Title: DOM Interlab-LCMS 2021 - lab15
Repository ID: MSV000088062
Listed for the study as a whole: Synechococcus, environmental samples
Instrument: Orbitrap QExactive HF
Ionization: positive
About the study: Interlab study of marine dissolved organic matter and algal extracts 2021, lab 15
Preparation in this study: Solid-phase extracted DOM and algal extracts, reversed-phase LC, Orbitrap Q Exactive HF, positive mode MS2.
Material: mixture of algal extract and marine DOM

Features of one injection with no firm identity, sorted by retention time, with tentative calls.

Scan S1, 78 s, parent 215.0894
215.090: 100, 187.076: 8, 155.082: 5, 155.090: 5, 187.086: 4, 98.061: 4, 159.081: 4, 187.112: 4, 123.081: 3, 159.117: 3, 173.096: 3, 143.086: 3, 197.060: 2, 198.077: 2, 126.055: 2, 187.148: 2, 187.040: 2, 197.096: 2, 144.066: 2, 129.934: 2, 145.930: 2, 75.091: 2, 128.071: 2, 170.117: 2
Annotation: By mass alone: 155.082 C7H11N2O2+, 144.066 C6H10NO3+, 143.086 C11H11+, 75.091 C3H11N2+.

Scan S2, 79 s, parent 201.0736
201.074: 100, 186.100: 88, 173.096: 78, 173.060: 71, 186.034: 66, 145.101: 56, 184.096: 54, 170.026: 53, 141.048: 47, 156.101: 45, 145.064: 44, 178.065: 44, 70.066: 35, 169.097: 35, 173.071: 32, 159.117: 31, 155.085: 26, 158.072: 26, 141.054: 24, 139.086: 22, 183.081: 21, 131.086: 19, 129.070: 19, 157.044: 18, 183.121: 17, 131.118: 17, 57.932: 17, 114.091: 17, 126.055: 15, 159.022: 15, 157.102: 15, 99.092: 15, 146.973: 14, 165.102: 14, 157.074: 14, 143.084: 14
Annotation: Neutral losses: C2H4O2 to 141.054. By mass alone: 155.085 C12H11+, 129.070 C10H9+, 70.066 C4H8N+. Often a marker: 70.066 (proline immonium); isomers are possible.

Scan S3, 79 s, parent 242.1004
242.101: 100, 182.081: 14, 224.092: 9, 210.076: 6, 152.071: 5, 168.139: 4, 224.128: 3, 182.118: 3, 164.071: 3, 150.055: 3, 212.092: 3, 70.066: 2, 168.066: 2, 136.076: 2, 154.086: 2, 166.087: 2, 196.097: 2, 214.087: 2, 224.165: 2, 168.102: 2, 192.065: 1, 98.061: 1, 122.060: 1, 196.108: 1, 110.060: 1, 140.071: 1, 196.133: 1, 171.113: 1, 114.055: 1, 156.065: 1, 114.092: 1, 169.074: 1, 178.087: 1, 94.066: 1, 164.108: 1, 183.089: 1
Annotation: By mass alone: 168.066 C8H10NO3+, 156.065 C7H10NO3+, 154.086 C8H12NO2+, 114.092 C6H12NO+, 114.055 C5H8NO2+, 98.061 C5H8NO+.

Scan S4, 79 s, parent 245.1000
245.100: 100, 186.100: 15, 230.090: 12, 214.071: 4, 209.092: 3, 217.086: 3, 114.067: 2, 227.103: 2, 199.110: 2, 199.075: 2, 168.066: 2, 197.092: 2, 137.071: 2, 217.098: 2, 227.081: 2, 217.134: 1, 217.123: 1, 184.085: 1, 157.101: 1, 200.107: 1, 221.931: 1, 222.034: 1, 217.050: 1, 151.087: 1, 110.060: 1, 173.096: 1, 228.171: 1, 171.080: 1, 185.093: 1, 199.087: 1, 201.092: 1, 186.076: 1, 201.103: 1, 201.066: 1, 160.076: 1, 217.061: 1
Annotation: By mass alone: 168.066 C8H10NO3+, 157.101 C12H13+, 151.087 C8H11N2O+, 137.071 C7H9N2O+, 114.067 C4H8N3O+, 110.060 C6H8NO+.

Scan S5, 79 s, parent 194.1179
194.118: 100 "precursor", 135.044: 3 "C8H7O2+ (C3H9N lost)", 121.089: 1 "C8H11N+•", 134.060: 1 "C8H8NO+ (C3H8O lost)", 176.071: 1, 176.107: 1 "C11H14NO+ (H2O lost)", 166.086: 1 "C9H12NO2+ (C2H4 lost)", 171.024: 1, 162.055: 1, 148.076: 1 "C9H10NO+ (C2H6O lost)", 162.091: 1 "C10H12NO+ (CH4O lost)", 58.066: 1 "C3H8N+ (C8H8O2 lost)", 148.112: 1 "C10H14N+ (CH2O2 lost)"
Annotation: Ion formula probably C11H16NO2+.

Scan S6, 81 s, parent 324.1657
324.162: 100, 292.140: 96 "C12H22NO7+ (CH4O lost)", 130.087: 50 "C6H12NO2+ (C7H14O6 lost)", 306.153: 22, 274.129: 18 "C12H20NO6+ (CH6O2 lost)", 306.132: 17, 260.113: 14 "C11H18NO6+ (C2H8O2 lost)", 306.097: 12, 303.342: 12, 220.745: 12, 87.045: 12 "C4H7O2+", 116.071: 11 "C5H10NO2+", 190.108: 10 "C8H16NO4+ (C5H10O4 lost)", 74.061: 10 "C3H8NO+", 278.139: 10, 306.171: 9, 288.144: 9 "C13H22NO6+ (2 H2O lost)", 178.087: 7 "C10H12NO2+ (C3H14O6 lost)", 288.125: 7, 278.102: 7, 307.128: 7, 148.097: 7 "C6H14NO3+ (C7H12O5 lost)", 306.115: 6, 131.071: 6 "C6H11O3+ (C7H15NO5 lost)", 234.113: 6 "C13H16NO3+ (H10O5 lost)", 98.061: 6 "C5H8NO+", 260.127: 6, 140.071: 6 "C7H10NO2+ (C6H16O6 lost)", 88.076: 6 "C4H10NO+", 115.040: 5 "C5H7O3+", 232.096: 5, 220.097: 5 "C12H14NO3+ (CH12O5 lost)", 279.100: 5, 162.092: 5 "C10H12NO+ (C3H14O7 lost)", 127.039: 5 "C6H7O3+ (C7H19NO5 lost)", 204.123: 5 "C9H18NO4+ (C4H8O4 lost)"
Annotation: Ion formula probably C13H26NO8+. A better scan would help confirm this.

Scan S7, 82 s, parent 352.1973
174.113: 100 "C8H16NO3+ (C7H14O5 lost)", 352.196: 97 "precursor", 88.076: 18 "C4H10NO+", 320.170: 17 "C14H26NO7+ (CH4O lost)", 160.097: 17 "C7H14NO3+ (C8H16O5 lost)", 334.166: 15, 132.102: 14 "C6H14NO2+", 118.087: 12 "C5H12NO2+", 98.061: 11 "C5H8NO+", 220.790: 10, 116.071: 10 "C5H10NO2+", 303.330: 9, 334.185: 9, 114.092: 8 "C6H12NO+", 330.142: 8, 74.061: 8 "C3H8NO+", 306.132: 8, 112.076: 8 "C6H10NO+", 156.102: 7 "C8H14NO2+ (C7H16O6 lost)", 142.086: 7 "C7H12NO2+", 188.128: 6 "C9H18NO3+ (C6H12O5 lost)", 130.086: 6 "C6H12NO2+", 334.143: 6, 306.096: 6, 83.050: 6 "C5H7O+", 100.076: 6 "C5H10NO+", 84.081: 5 "C5H10N+", 308.186: 5, 115.039: 5 "C5H7O3+", 87.045: 5 "C4H7O2+", 72.081: 5 "C4H10N+", 334.091: 5, 152.070: 4 "C8H10NO2+", 85.029: 4 "C4H5O2+", 178.108: 4 "C7H16NO4+ (C8H14O4 lost)", 334.128: 4
Annotation: Ion C15H30NO8+, likely [M+H]+ of C15H29NO8; structure open.

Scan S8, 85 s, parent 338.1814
160.097: 100 "C7H14NO3+ (C7H14O5 lost)", 338.177: 94, 306.155: 53 "C13H24NO7+ (CH4O lost)", 144.102: 19 "C7H14NO2+ (C7H14O6 lost)", 320.148: 18, 320.114: 17, 320.169: 15, 88.076: 15 "C4H10NO+", 58.066: 13 "C3H8N+", 288.145: 10 "C13H22NO6+ (CH6O2 lost)", 320.077: 9, 130.087: 9 "C6H12NO2+", 174.113: 9 "C8H16NO3+ (C6H12O5 lost)", 118.087: 9 "C5H12NO2+", 98.061: 9 "C5H8NO+", 142.086: 8 "C7H12NO2+ (C7H16O6 lost)", 292.117: 8, 74.061: 7 "C3H8NO+", 303.349: 7, 146.081: 7 "C6H12NO3+ (C8H16O5 lost)", 136.076: 7 "C8H10NO+", 302.139: 7, 292.082: 6, 86.061: 6 "C4H8NO+", 303.329: 6, 85.029: 6 "C4H5O2+", 152.071: 6 "C8H10NO2+ (C6H18O6 lost)", 302.103: 5, 186.113: 5 "C9H16NO3+ (C5H12O5 lost)", 260.092: 5, 164.070: 5 "C9H10NO2+ (C5H18O6 lost)", 112.076: 5 "C6H10NO+", 274.130: 5 "C12H20NO6+ (C2H8O2 lost)", 284.128: 5, 234.113: 5 "C13H16NO3+ (CH12O5 lost)", 176.071: 5 "C10H10NO2+ (C4H18O6 lost)"
Annotation: Ion C14H28NO8+, likely [M+H]+ of C14H27NO8; structure open.

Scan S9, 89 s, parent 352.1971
174.113: 100 "C8H16NO3+ (C7H14O5 lost)", 352.195: 84 "precursor", 320.170: 29 "C14H26NO7+ (CH4O lost)", 132.102: 18 "C6H14NO2+", 88.076: 15 "C4H10NO+", 160.097: 10 "C7H14NO3+ (C8H16O5 lost)", 118.087: 10 "C5H12NO2+", 303.343: 9, 334.142: 9, 142.087: 9 "C7H12NO2+", 334.092: 9, 136.076: 8 "C8H10NO+", 116.071: 7 "C5H10NO2+", 334.166: 7, 156.102: 7 "C8H14NO2+ (C7H16O6 lost)", 98.061: 7 "C5H8NO+", 316.118: 7, 278.102: 6, 306.096: 6, 112.076: 6 "C6H10NO+", 74.061: 6 "C3H8NO+", 110.061: 6 "C6H8NO+", 124.076: 5 "C7H10NO+", 335.125: 5, 58.066: 5 "C3H8N+", 260.092: 4, 70.066: 4 "C4H8N+", 100.076: 4 "C5H10NO+", 72.081: 4 "C4H10N+", 290.174: 4, 334.127: 4, 96.081: 4, 102.092: 4, 152.071: 4, 246.112: 4, 288.123: 4
Annotation: Ion C15H30NO8+, likely [M+H]+ of C15H29NO8; structure open.

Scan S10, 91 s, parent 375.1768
375.177: 100 "precursor", 331.150: 15 "C14H23N2O7+ (C2H4O lost)", 316.127: 6 "C13H20N2O7+•", 360.153: 5 "C15H24N2O8+•", 357.110: 4, 310.116: 4 "C14H18N2O6+•", 257.113: 3 "C11H17N2O5+ (C5H10O3 lost)", 244.106: 3 "C10H16N2O5+•", 311.123: 3, 342.143: 3 "C15H22N2O7+•", 256.106: 3 "C11H16N2O5+•", 283.130: 2 "C13H19N2O5+ (C3H8O3 lost)", 315.121: 2, 184.084: 2 "C8H12N2O3+•", 287.125: 2 "C12H19N2O6+ (C4H8O2 lost)", 329.115: 2, 303.329: 2, 212.092: 2 "C10H14NO4+ (C6H13NO4 lost)", 331.129: 1, 213.087: 1 "C9H13N2O4+ (C7H14O4 lost)", 314.122: 1, 194.082: 1 "C10H12NO3+ (C6H15NO5 lost)", 245.090: 1, 315.101: 1, 347.124: 1, 329.134: 1, 221.093: 1, 313.119: 1, 333.110: 1, 243.135: 1 "C11H19N2O4+ (C5H8O4 lost)", 243.098: 1 "C10H15N2O5+ (C6H12O3 lost)", 168.065: 1 "C8H10NO3+", 98.061: 1 "C5H8NO+", 357.167: 1 "C16H25N2O7+ (H2O lost)", 173.060: 1 "C11H9O2+", 182.082: 1 "C9H12NO3+ (C7H15NO5 lost)"
Annotation: Ion C16H27N2O8+, likely [M+H]+ of C16H26N2O8; structure open.

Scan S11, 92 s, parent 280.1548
280.153: 100 "precursor", 262.142: 2, 262.106: 2, 234.112: 1 "C13H16NO3+ (C2H6O lost)", 220.097: 1 "C12H14NO3+ (C3H8O lost)", 234.149: 1 "C14H20NO2+ (CH2O2 lost)", 206.081: 1 "C11H12NO3+ (C4H10O lost)", 262.070: 1, 220.060: 1, 190.086: 1 "C11H12NO2+ (C4H10O2 lost)", 206.118: 1 "C12H16NO2+ (C3H6O2 lost)", 209.129: 1, 192.102: 1 "C11H14NO2+ (C4H8O2 lost)", 168.113: 1, 70.066: 1 "C4H8N+", 188.107: 1 "C12H14NO+ (C3H8O3 lost)", 206.129: 1, 216.138: 1 "C14H18NO+ (CH2O2 + H2O lost)", 262.180: 1, 234.076: 1, 220.133: 1 "C13H18NO2+ (C2H4O2 lost)", 216.102: 1 "C13H14NO2+ (C2H8O2 lost)", 178.086: 1 "C10H12NO2+ (C5H10O2 lost)", 218.118: 1 "C13H16NO2+ (C2H6O2 lost)", 236.128: 1 "C13H18NO3+ (C2H4O lost)", 248.091: 1, 162.091: 1 "C10H12NO+ (C5H10O3 lost)", 263.139: 1, 194.118: 1 "C11H16NO2+ (C4H6O2 lost)", 262.129: 1
Annotation: Ion formula C15H22NO4+; adduct and structure open.

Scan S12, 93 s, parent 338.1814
338.178: 100, 306.155: 57 "C13H24NO7+ (CH4O lost)", 144.102: 30 "C7H14NO2+ (C7H14O6 lost)", 320.171: 28 "C14H26NO7+ (H2O lost)", 320.113: 25, 274.129: 22 "C12H20NO6+ (C2H8O2 lost)", 118.087: 19 "C5H12NO2+", 303.342: 18, 160.097: 17 "C7H14NO3+ (C7H14O5 lost)", 320.151: 15, 88.076: 15 "C4H10NO+", 292.080: 14, 276.160: 13, 274.108: 12, 320.130: 12, 320.077: 12, 278.102: 11, 58.066: 11 "C3H8N+", 248.128: 11, 320.188: 10, 172.097: 10 "C8H14NO3+ (C6H14O5 lost)", 256.118: 10 "C12H18NO5+ (C2H10O3 lost)", 278.138: 9, 98.061: 9 "C5H8NO+", 321.111: 9, 288.144: 9 "C13H22NO6+ (CH6O2 lost)", 321.145: 9, 220.097: 9 "C12H14NO3+ (C2H14O5 lost)", 178.086: 8 "C10H12NO2+ (C4H16O6 lost)", 162.055: 8 "C9H8NO2+ (C5H20O6 lost)", 102.055: 8 "C4H8NO2+", 210.112: 8 "C11H16NO3+ (C3H12O5 lost)", 145.086: 8 "C7H13O3+ (C7H15NO5 lost)", 222.006: 7, 294.168: 7, 310.092: 7
Annotation: Ion formula probably C14H28NO8+.

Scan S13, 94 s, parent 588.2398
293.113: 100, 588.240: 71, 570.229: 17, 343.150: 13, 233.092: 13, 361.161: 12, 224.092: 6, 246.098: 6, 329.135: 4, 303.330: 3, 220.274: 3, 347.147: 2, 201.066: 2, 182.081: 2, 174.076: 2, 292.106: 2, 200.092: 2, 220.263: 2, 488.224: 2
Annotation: Formula candidates: C25H38N3O13+, score 0.35. Neutral losses: H2O to 570.229.

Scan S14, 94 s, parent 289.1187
289.118: 100 "precursor", 271.108: 15 "C15H15N2O3+ (H2O lost)", 245.128: 2 "C14H17N2O2+ (CO2 lost)", 243.113: 1 "C14H15N2O2+ (CH2O2 lost)", 261.124: 1 "C14H17N2O3+ (CO lost)", 271.129: 1, 228.102: 1 "C14H14NO2+ (CH3NO2 lost)", 272.128: 1, 222.115: 1, 215.070: 1, 244.133: 1, 271.144: 1, 215.106: 1 "C14H15O2+ (CH2N2O2 lost)", 243.101: 1, 229.098: 1, 215.081: 1, 244.097: 1, 261.087: 1, 243.065: 1, 229.154: 1, 201.091: 1, 257.113: 1, 245.093: 1
Annotation: Ion C15H17N2O4+, likely [M+H]+ of C15H16N2O4; structure open.

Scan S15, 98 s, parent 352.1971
174.113: 100 "C8H16NO3+ (C7H14O5 lost)", 320.172: 19 "C14H26NO7+ (CH4O lost)", 88.076: 14 "C4H10NO+", 160.097: 14 "C7H14NO3+ (C8H16O5 lost)", 334.092: 14, 118.087: 13 "C5H12NO2+", 334.166: 11, 306.097: 11, 292.118: 9, 334.127: 9, 335.124: 9, 70.066: 9 "C4H8N+", 316.118: 8, 132.102: 8 "C6H14NO2+", 306.133: 8, 142.087: 7 "C7H12NO2+", 244.097: 7, 112.076: 7 "C6H10NO+", 334.145: 7, 307.128: 7, 303.330: 6, 144.103: 5 "C7H14NO2+", 188.107: 5 "C12H14NO+ (C3H16O7 lost)", 98.060: 5 "C5H8NO+", 74.061: 5 "C3H8NO+", 192.102: 5 "C11H14NO2+ (C4H16O6 lost)", 111.044: 5 "C6H7O2+", 220.096: 5, 296.124: 5, 276.088: 5, 122.060: 4 "C7H8NO+", 58.066: 4 "C3H8N+", 306.116: 4, 338.043: 4, 156.102: 4 "C8H14NO2+ (C7H16O6 lost)", 110.061: 4 "C6H8NO+"
Annotation: Ion C15H30NO8+, likely [M+H]+ of C15H29NO8; structure open.

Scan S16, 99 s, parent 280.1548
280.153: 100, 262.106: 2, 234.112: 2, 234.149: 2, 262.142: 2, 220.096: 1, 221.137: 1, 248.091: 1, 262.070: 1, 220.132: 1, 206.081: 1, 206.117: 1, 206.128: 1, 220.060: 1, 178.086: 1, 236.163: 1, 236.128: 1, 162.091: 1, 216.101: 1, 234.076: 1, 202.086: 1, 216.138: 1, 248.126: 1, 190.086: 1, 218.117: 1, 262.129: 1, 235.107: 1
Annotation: Ion formula C15H22NO4+; adduct and structure open.
